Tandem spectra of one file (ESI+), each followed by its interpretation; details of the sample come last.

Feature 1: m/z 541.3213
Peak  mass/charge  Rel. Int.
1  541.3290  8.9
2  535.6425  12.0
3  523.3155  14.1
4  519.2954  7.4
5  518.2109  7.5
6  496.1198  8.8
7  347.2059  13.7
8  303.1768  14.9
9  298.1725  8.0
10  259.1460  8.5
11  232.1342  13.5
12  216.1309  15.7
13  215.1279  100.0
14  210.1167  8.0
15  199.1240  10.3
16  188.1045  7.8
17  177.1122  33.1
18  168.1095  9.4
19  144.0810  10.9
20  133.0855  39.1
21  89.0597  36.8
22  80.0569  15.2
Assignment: C25H49O12+; most likely C25H48O12 as [M+H]+. No structure assigned. A better scan would help confirm this. (p = 0.90). RT 231 s.
Chance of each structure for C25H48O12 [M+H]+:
  O=C(O)CCCCCCCC(=O)OCCOCCOCCOCCOCCOCCOCCOCCO (in silico) 15%
  not listed 85%

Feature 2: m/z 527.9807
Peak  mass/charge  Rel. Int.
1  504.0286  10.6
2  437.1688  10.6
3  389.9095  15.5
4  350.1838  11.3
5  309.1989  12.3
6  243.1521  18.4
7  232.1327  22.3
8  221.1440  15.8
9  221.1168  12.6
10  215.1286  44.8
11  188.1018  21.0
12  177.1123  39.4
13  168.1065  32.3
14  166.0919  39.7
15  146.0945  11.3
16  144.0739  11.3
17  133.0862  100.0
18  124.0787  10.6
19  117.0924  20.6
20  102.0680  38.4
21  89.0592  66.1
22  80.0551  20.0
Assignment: Small ions: 133.0862 C6H13O3+, 89.0592 C4H9O2+. No confident formula. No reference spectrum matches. RT 231 s.

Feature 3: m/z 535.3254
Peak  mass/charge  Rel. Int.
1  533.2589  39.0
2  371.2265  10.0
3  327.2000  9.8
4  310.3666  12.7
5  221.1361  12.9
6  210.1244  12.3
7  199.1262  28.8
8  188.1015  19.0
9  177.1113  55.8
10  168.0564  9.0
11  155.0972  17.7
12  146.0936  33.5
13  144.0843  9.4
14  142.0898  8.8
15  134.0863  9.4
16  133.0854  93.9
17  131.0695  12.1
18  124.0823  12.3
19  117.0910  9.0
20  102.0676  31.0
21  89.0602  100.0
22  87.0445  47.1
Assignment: Small ions: 117.0910 C6H13O2+, 89.0602 C4H9O2+, 87.0445 C4H7O2+. No confident formula. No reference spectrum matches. RT 232 s.

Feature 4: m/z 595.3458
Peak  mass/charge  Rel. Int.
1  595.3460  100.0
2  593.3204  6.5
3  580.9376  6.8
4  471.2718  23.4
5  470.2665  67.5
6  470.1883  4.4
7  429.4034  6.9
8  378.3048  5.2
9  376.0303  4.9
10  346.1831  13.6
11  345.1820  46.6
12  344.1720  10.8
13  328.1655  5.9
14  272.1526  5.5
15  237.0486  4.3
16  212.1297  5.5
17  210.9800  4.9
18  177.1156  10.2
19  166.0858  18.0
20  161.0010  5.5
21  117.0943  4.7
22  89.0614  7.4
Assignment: C33H47N4O6+; most likely C33H46N4O6 as [M+H]+. No structure assigned. A better scan would help confirm this. (p = 0.73). RT 232 s.

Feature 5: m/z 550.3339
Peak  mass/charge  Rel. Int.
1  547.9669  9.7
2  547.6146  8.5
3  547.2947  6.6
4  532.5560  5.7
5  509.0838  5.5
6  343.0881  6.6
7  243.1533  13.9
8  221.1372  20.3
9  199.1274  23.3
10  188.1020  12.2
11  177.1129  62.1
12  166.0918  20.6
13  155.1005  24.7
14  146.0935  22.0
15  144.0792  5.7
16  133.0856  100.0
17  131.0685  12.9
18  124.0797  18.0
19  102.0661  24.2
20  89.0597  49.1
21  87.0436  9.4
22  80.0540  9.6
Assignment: Small ions: 89.0597 C4H9O2+, 87.0436 C4H7O2+. No confident formula. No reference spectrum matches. RT 232 s.

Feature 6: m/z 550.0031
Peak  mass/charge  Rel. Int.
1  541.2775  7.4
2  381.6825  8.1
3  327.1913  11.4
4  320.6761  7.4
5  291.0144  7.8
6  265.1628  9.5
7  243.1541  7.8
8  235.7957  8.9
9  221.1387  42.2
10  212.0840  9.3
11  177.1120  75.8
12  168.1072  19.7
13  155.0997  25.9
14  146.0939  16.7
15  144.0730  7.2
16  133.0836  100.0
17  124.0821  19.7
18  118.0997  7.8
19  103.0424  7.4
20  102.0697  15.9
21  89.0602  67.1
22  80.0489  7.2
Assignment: Small ions: 89.0602 C4H9O2+, 80.0489 C5H6N+. No confident formula. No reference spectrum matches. RT 233 s.

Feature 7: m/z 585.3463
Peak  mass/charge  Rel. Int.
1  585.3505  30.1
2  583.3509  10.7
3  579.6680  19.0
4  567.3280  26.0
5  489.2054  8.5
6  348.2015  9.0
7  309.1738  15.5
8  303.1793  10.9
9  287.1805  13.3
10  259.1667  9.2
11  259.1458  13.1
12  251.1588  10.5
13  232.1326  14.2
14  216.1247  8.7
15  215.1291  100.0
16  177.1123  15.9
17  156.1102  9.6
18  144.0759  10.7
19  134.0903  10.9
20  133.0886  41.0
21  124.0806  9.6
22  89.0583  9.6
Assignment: Ion formula probably C27H53O13+. A better scan would help confirm this. RT 234 s.

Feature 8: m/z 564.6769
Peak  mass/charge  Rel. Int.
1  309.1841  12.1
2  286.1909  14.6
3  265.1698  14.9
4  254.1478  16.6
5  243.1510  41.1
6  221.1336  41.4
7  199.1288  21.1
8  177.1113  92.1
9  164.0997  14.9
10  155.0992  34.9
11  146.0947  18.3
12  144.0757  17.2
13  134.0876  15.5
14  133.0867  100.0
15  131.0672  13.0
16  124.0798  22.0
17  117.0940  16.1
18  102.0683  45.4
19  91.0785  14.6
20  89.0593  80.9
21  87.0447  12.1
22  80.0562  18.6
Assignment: Small ions: 144.0757 C5H10N3O2+, 89.0593 C4H9O2+, 87.0447 C4H7O2+. No confident formula. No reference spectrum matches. RT 234 s.

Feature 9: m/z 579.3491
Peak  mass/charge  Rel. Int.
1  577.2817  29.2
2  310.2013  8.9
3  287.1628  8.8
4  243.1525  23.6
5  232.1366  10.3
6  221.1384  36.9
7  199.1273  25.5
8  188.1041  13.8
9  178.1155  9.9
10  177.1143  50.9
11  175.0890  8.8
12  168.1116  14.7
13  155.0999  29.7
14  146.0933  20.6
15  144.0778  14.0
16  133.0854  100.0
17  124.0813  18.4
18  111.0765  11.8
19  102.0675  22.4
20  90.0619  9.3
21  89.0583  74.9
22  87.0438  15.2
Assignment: Ion formula probably C32H51O9+. A better scan would help confirm this. RT 235 s.

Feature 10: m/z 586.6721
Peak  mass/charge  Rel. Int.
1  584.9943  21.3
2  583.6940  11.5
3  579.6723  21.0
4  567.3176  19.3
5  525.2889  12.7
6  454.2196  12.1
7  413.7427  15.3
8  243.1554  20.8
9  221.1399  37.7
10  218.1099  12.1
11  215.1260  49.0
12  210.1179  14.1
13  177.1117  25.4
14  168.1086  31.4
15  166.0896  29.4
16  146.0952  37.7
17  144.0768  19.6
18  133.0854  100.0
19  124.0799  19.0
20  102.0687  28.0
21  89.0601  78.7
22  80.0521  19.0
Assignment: Small ions: 89.0601 C4H9O2+. No confident formula. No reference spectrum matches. RT 235 s.

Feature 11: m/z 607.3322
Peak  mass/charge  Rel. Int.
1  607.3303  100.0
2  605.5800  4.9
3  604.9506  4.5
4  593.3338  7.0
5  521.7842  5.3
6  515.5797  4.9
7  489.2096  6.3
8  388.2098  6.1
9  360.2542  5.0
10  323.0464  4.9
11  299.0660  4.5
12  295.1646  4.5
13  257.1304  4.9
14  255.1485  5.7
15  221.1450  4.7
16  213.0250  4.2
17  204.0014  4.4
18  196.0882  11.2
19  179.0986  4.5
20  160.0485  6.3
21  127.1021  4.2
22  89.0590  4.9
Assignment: Ion formula C29H51O13+; adduct and structure open. A better scan would help confirm this. RT 235 s.

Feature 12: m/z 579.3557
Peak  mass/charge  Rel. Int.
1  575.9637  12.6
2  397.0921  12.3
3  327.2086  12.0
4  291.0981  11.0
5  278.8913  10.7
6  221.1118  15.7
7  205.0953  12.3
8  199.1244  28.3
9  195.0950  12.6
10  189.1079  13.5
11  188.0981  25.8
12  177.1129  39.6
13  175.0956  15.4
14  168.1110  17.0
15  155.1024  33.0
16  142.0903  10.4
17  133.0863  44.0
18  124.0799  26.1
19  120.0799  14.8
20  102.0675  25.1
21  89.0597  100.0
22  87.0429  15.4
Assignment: Small ions: 133.0863 C6H13O3+, 120.0799 C8H10N+, 89.0597 C4H9O2+, 87.0429 C4H7O2+. No confident formula. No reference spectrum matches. RT 236 s.

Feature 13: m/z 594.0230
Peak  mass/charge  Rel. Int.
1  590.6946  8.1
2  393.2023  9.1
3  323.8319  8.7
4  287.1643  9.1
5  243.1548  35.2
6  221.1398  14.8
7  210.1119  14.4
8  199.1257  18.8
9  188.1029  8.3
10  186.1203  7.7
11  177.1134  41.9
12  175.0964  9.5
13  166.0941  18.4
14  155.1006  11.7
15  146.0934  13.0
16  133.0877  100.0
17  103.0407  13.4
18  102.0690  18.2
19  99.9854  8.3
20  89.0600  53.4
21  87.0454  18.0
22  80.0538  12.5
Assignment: Small ions: 89.0600 C4H9O2+. No confident formula. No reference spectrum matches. RT 236 s.

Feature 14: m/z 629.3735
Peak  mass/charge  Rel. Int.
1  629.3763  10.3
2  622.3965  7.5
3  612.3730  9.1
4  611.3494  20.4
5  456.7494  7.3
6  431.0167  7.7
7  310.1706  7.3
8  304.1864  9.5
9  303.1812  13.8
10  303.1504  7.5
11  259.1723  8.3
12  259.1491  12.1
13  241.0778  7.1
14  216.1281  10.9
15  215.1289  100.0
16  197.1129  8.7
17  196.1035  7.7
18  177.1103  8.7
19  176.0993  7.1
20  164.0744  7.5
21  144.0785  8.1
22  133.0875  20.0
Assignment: Ion formula probably C29H57O14+. A better scan would help confirm this. RT 237 s.

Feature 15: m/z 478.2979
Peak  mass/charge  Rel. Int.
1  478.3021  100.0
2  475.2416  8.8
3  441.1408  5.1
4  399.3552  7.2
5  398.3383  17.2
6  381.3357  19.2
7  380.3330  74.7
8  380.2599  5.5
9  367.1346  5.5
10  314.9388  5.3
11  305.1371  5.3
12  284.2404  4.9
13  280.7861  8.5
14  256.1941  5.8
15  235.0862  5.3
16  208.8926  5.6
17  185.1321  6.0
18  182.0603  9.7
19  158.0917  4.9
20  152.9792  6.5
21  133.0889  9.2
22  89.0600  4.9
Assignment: Precursor loses SO3 to 398.3383. Small ions: 158.0917 C6H12N3O2+, 89.0600 C4H9O2+. No confident formula. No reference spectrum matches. RT 237 s.

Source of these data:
Sample origin: Homo sapiens
Acquired on: maXis
Study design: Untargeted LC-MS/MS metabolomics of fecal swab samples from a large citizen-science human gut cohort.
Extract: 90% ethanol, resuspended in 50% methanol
Material: feces
Dataset: AmericanGut3K dataset
